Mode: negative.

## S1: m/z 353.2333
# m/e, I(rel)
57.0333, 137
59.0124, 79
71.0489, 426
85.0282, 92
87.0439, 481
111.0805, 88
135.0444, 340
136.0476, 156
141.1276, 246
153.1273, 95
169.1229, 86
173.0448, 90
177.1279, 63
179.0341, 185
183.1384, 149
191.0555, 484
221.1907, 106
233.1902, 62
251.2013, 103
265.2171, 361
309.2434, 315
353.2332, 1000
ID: Likely formula C20H34O5 ([M-H]-, ion C20H33O5-). Collision energy 27.5.

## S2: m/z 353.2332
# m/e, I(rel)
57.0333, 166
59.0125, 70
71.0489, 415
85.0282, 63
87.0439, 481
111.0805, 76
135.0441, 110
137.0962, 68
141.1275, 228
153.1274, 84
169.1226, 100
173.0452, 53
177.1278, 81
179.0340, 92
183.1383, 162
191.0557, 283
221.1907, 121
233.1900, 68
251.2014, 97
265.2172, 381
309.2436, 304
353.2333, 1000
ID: Mass differences fit CO2 to 309.2436, C5H8O4 to 221.1907. No confident formula. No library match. Collision energy 27.5.

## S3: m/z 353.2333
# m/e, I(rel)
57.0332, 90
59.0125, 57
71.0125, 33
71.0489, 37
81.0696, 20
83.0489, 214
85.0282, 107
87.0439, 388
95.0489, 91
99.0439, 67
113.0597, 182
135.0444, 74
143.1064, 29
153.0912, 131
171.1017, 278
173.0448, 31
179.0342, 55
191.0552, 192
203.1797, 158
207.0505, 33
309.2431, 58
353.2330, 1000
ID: Likely formula C20H34O5 ([M-H]-, ion C20H33O5-). Collision energy 27.5.

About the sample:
Species named by the depositors: Vachellia farnesiana
Mass spectrometer: Q Exactive
Dataset: Reference metabolome of Vachellia farnesiana, several tissues, redundant spectra removed
